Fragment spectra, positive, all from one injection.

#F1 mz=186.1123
- 57.0701;100 C4H9+
- 67.0542;10 C5H7+
- 79.0541;9 C6H7+
- 81.0698;31 C6H9+
- 83.0854;7 C6H11+
- 85.0283;50 C4H5O2+
- 85.0646;13 C5H9O+
- 93.0697;15 C7H9+ loss of C2H7NO3
- 95.0854;7 C7H11+ loss of C2H5NO3
- 102.0548;86 C4H8NO2+ loss of C5H8O
- 102.0912;100 C5H12NO+ loss of C4H4O2
- 104.0341;7 C3H6NO3+ loss of C6H10
- 107.0854;7 C8H11+ loss of CH5NO3
- 121.1010;42
- 122.1042;9
- 123.0802;9 C8H11O+ loss of CH5NO2
- 123.1166;10
- 125.0593;9 C7H9O2+ loss of C2H7NO
- 126.0627;8
- 131.0853;5
- 137.0597;5 C8H9O2+ loss of CH7NO
- 139.0753;5 C8H11O2+ loss of CH5NO
- 139.1114;6
- 140.0791;9
- 149.0959;9
- 167.1062;22
- 168.0742;6
- 168.1105;5
Result: Ion C9H16NO3+, likely [M+H]+ of C9H15NO3; structure open. (p = 0.83). Observed at 3.0 min.
Chance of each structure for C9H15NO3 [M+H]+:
CC(=O)CC(=O)NC(=O)CC(C)C (in silico), p=0.07
2-methyl-N-(3-oxobutanoyl)butanamide, CCC(C)C(=O)NC(=O)CC(C)=O, p=0.06
N-(3-oxobutanoyl)pentanamide, CCCCC(=O)NC(=O)CC(C)=O, p=0.04
other, p=0.83

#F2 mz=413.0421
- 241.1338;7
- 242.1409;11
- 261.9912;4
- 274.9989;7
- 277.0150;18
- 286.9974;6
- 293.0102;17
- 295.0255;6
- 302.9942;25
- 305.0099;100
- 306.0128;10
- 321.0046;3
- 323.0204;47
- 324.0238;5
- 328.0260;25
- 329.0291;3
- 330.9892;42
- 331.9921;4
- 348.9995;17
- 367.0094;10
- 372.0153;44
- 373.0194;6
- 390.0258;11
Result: Reads as iron adduct ion (FeC18H17N2O6+). (p = 0.66). Observed at 3.0 min.

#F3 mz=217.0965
- 72.0443;25 C3H6NO+
- 100.0391;100 C4H6NO2+
- 118.0649;31 C8H8N+ loss of C4H5NO2
- 121.0646;4
- 130.0649;13 C9H8N+ loss of C3H5NO2
- 157.0757;24 C10H9N2+ loss of C2H4O2
- 158.0597;22 C10H8NO+ loss of C2H5NO
- 163.0331;4
- 171.0796;4
- 171.0917;4 C11H11N2+ loss of CH2O2
- 175.0864;58 C10H11N2O+ loss of C2H2O
- 176.0900;3
- 176.9715;9
- 189.0543;22
- 189.0904;12
- 194.9821;4
- 199.0888;4
- 200.0702;45 C12H10NO2+ loss of NH3
- 200.1643;4
Result: Tentatively N-Acetyl-beta-oxotryptamine, CC(=O)NCC(=O)c1c[nH]c2ccccc12 (C12H12N2O2, [M+H]+). Class: Indoles and derivatives. (p = 0.69). Observed at 3.0 min.
Chance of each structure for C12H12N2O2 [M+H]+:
N-Acetyl-beta-oxotryptamine, CC(=O)NCC(=O)c1c[nH]c2ccccc12, p=0.69
N-[(1S)-1-(1H-indol-3-yl)-2-oxoethyl]acetamide, CC(=O)NC(C=O)c1c[nH]c2ccccc12, p=0.04
other, p=0.27

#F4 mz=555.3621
- 58.0653;72 C3H8N+
- 81.0697;6 C6H9+
- 84.0806;92 C5H10N+
- 102.0908;5 C5H12NO+
- 110.0961;8 C7H12N+
- 115.0388;6 C5H7O3+
- 123.1166;44 C9H15+
- 140.1432;48 C9H18N+
- 159.0647;15 C7H11O4+
- 166.1587;42 C11H20N+
- 202.1073;12 C9H16NO4+
- 216.1226;86 C10H18NO4+
- 242.1380;7 C12H20NO4+
- 298.2005;100 C16H28NO4+
- 299.2041;9
- 341.2438;9 C18H33N2O4+
- 416.2263;6 C20H34NO8+
- 423.3206;34 C24H43N2O4+
- 424.3245;5
- 555.3622;98 precursor
Result: Ion C29H51N2O8+, likely [M+H]+ of C29H50N2O8; structure open. (p = 0.90). Observed at 3.0 min.

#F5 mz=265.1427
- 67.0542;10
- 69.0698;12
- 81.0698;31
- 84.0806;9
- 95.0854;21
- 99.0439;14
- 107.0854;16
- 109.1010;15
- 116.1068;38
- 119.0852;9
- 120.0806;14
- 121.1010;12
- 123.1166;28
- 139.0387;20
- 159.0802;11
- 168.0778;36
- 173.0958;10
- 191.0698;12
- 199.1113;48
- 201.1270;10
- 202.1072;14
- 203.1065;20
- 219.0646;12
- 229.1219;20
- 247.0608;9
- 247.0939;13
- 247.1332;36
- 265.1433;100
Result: Precursor loses H2O to 247.1332, 2 H2O to 229.1219, CH2O2 + H2O to 201.1270, C6H10O4 to 119.0852. Low-mass fragments fit 139.0387 C7H7O3+, 123.1166 C9H15+, 120.0806 C8H10N+, 119.0852 C9H11+, 116.1068 C6H14NO+, 109.1010 C8H13+, 107.0854 C8H11+, 99.0439 C5H7O2+, 95.0854 C7H11+, 84.0806 C5H10N+, 81.0698 C6H9+, 69.0698 C5H9+, 67.0542 C5H7+. Often a marker: 120.0806 (phenylalanine immonium), 84.0806 (lysine or pipecolate immonium); isomers are possible. Formula: undetermined. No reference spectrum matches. Observed at 3.0 min.

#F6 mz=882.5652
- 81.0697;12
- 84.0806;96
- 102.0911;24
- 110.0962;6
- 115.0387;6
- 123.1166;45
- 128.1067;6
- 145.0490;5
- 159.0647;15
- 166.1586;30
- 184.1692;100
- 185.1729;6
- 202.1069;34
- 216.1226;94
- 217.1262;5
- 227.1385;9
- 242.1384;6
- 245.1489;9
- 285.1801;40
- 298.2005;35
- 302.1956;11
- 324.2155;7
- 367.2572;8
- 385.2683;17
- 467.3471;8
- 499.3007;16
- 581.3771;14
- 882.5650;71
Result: Low-mass fragments fit 166.1586 C11H20N+, 159.0647 C7H11O4+, 145.0490 C6H9O4+, 128.1067 C7H14NO+, 123.1166 C9H15+, 115.0387 C5H7O3+, 110.0962 C7H12N+, 102.0911 C5H12NO+, 84.0806 C5H10N+, 81.0697 C6H9+. Often a marker: 84.0806 (lysine or pipecolate immonium); isomers are possible. Formula: undetermined. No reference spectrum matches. Observed at 3.0 min.

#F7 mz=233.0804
- 109.1010;4
- 119.0854;5 C9H11+
- 125.0960;4
- 131.0851;5 C10H11+
- 133.1008;8
- 145.1009;4 C11H13+ loss of C2O4
- 147.0801;10 C10H11O+ loss of C3H2O3
- 151.0383;5 C8H7O3+ loss of C5H6O
- 161.0593;4 C10H9O2+ loss of C3H4O2
- 161.0957;11 C11H13O+ loss of C2O3
- 171.0801;6 C12H11O+ loss of CH2O3
- 174.0671;4
- 175.0748;19 C11H11O2+ loss of C2H2O2
- 175.1476;4
- 177.0543;4 C10H9O3+ loss of C3H4O
- 185.0592;5 C12H9O2+ loss of CH4O2
- 189.0545;28 C11H9O3+ loss of C2H4O
- 189.0905;59 C12H13O2+ loss of CO2
- 189.1636;5
- 191.0697;17 C11H11O3+ loss of C2H2O
- 191.1060;4
- 193.0490;7 C10H9O4+ loss of C3H4
- 207.0646;20 C11H11O4+ loss of C2H2
- 217.0498;57 C12H9O4+ loss of CH4
- 217.0851;100
- 217.1571;6
- 218.0532;4
- 218.0892;7
Result: Ion formula probably C13H13O4+. (p = 0.63). Observed at 3.1 min.

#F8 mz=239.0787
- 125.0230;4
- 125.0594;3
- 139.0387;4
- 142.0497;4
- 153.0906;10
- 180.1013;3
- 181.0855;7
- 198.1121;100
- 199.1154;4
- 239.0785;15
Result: Ion formula probably C12H12N2NaO2+. This ion alone may not settle the call. Much of the strong signal is not assigned to this ion. Observed at 3.1 min.

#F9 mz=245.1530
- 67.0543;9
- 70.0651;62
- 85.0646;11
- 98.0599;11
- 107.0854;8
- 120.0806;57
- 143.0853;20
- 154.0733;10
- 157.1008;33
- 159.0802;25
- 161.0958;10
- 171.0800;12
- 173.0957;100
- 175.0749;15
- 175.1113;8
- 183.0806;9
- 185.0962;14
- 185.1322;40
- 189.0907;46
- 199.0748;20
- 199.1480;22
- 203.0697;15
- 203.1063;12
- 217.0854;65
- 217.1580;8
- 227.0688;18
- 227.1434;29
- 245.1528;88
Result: Precursor loses H2O to 227.1434, CH2O2 to 199.1480, C4H8 to 189.0907, C2H4O2 to 185.1322. Low-mass fragments fit 157.1008 C12H13+, 143.0853 C11H11+, 107.0854 C8H11+, 85.0646 C5H9O+, 70.0651 C4H8N+, 67.0543 C5H7+. Often a marker: 70.0651 (proline immonium); isomers are possible. Formula: undetermined. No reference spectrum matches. Observed at 3.1 min.

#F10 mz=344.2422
- 81.0698;8 C6H9+
- 86.0963;18 C5H12N+
- 102.0912;8 C5H12NO+
- 109.1011;13 C8H13+
- 130.0650;20 C9H8N+
- 134.0598;39 C8H8NO+
- 143.0725;9 C10H9N+•
- 145.0490;7 C6H9O4+
- 155.1063;9 C9H15O2+
- 156.1381;14 C9H18NO+
- 158.0597;26 C10H8NO+
- 165.0879;7
- 172.1328;18 C9H18NO2+
- 173.0956;6 C12H13O+
- 175.0864;21
- 185.0706;9
- 204.1235;8 C9H18NO4+
- 206.0364;23
- 244.1540;37 C12H22NO4+
- 245.1535;14 C16H21O2+ loss of C2H13NO3
- 249.0420;18
- 257.0243;7
- 263.1636;19 C16H23O3+ loss of C2H11NO2
- 270.2059;18 C15H28NO3+ loss of C3H6O2
- 285.0188;84
- 326.2313;15 C18H32NO4+ loss of H2O
- 327.1945;6
- 344.2423;100 precursor
Result: Ion formula probably C18H34NO5+. A better scan would help confirm this. (p = 0.80). Observed at 3.1 min.

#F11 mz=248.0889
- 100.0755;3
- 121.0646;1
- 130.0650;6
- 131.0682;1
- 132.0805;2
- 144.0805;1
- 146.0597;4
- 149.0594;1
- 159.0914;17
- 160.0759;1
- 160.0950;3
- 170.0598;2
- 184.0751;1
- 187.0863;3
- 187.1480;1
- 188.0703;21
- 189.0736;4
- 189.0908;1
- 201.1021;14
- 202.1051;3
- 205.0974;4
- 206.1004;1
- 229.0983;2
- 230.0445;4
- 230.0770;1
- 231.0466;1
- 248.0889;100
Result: Ion formula probably C11H15NNaO4+. A better scan would help confirm this. Observed at 3.1 min.

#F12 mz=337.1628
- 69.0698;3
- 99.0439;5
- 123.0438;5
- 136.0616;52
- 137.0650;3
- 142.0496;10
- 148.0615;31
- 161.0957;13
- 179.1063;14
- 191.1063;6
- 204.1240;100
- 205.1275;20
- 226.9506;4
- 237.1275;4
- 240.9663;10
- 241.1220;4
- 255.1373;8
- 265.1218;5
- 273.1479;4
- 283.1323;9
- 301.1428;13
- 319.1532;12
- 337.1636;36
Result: Ion formula probably C18H25O6+. A better scan would help confirm this. Much of the strong signal is not assigned to this ion. Observed at 3.1 min.

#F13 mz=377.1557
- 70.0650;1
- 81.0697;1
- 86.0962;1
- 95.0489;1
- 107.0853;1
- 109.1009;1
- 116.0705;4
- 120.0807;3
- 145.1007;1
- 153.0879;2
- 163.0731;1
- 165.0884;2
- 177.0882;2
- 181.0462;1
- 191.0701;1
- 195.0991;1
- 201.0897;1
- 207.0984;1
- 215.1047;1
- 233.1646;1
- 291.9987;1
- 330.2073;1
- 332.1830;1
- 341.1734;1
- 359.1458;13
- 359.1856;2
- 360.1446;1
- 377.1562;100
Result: Precursor loses H2O to 359.1458. Low-mass fragments fit 145.1007 C11H13+, 120.0807 C8H10N+, 116.0705 C5H10NO2+, 109.1009 C8H13+, 107.0853 C8H11+, 95.0489 C6H7O+, 86.0962 C5H12N+, 81.0697 C6H9+, 70.0650 C4H8N+. Often a marker: 120.0807 (phenylalanine immonium); isomers are possible. Formula: undetermined. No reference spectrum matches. Observed at 3.1 min.

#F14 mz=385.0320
- 81.0333;1 C5H5O+
- 81.0697;2 C6H9+
- 95.0490;1 C6H7O+
- 102.0912;4 C5H12NO+
- 109.1008;1 C8H13+
- 123.0438;1 C7H7O2+
- 123.1165;1 C9H15+
- 134.0597;2 C8H8NO+
- 139.0725;1 C6H12NaO2+
- 144.0440;1 C9H6NO+
- 155.0256;2 C8H8ClO+
- 202.1070;1 C9H16NO4+
- 289.0132;5 C11H11Cl2N2O3+ loss of C3H5NaO2
- 303.0652;2
- 323.0553;2
- 325.0109;23 C12H12Cl2N2NaO3+ loss of C2H4O2
- 326.0145;2
- 331.0583;1
- 340.1149;1
- 343.0772;2
- 366.1926;2
- 385.0319;100 precursor
Result: Ion formula probably C14H16Cl2N2NaO5+. This ion alone may not settle the call. (p = 0.71). Observed at 3.1 min.

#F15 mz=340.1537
- 60.0446;1 C2H6NO+
- 69.0699;1 C5H9+
- 81.0699;1 C6H9+
- 95.0853;1 C7H11+
- 139.0727;1
- 150.0912;1 C9H12NO+
- 156.0804;1 C11H10N+
- 173.1073;1
- 215.1178;2
- 239.0928;1
- 246.0514;1
- 280.2629;1
- 298.2735;1
- 305.0655;1
- 322.1431;11 C20H20NO3+ loss of H2O
- 322.2005;3
- 323.1463;2
- 340.1532;100 precursor
Result: Ion formula probably C20H22NO4+. (p = 0.86). Observed at 3.1 min.

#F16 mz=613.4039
- 81.0697;6 C6H9+
- 84.0806;15 C5H10N+
- 116.1067;100 C6H14NO+
- 123.1166;15 C9H15+
- 142.1224;5 C8H16NO+
- 159.0648;3
- 216.1226;14 C10H18NO4+
- 298.2006;7 C16H28NO4+
- 613.4037;21 precursor
Result: Ion formula probably C32H57N2O9+. (p = 0.78). Observed at 3.2 min.

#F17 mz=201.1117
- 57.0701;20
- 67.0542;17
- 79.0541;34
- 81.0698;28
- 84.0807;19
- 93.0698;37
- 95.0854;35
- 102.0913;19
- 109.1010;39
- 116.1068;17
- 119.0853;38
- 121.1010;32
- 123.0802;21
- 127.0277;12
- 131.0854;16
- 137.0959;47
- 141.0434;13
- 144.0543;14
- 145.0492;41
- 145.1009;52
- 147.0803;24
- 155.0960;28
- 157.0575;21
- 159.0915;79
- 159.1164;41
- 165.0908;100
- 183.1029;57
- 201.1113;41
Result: Precursor loses 2 H2O to 165.0908, 3 H2O to 147.0803, C4H8 to 145.0492, CH2O2 + H2O to 137.0959. Low-mass fragments fit 159.0915 C10H11N2+, 145.0492 C6H9O4+, 137.0959 C9H13O+, 123.0802 C8H11O+, 109.1010 C8H13+, 95.0854 C7H11+, 93.0698 C7H9+, 84.0807 C5H10N+, 81.0698 C6H9+, 79.0541 C6H7+, 67.0542 C5H7+, 57.0701 C4H9+. Often a marker: 159.0915 (tryptophan immonium), 84.0807 (lysine or pipecolate immonium); isomers are possible. Formula: undetermined. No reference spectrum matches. Observed at 3.2 min.

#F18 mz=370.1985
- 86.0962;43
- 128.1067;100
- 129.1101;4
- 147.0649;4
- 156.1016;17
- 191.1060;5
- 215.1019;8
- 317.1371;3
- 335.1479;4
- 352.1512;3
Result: Low-mass fragments fit 156.1016 C8H14NO2+, 128.1067 C7H14NO+, 86.0962 C5H12N+. Often a marker: 86.0962 (leucine or isoleucine immonium); isomers are possible. Tentative formulas, best first: C15H33NO7P+ (81% of fragment height). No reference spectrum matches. Observed at 3.2 min.

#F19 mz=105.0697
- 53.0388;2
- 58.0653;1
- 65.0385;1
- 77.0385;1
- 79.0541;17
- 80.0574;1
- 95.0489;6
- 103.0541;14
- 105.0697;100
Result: Composition C8H9+; not identified further. Observed at 3.2 min.

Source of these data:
Source: Alternaria
Mass spectrometer: Q Exactive
Study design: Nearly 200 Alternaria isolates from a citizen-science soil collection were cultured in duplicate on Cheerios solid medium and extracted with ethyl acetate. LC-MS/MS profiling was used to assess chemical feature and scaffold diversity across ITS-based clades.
Run details: material: fungal culture extract; time: 3 weeks; extract: ethyl acetate; method: C18 reverse phase, positive ESI, Q Exactive
Study: Chemical and Genetic Fungal Diversity
Repository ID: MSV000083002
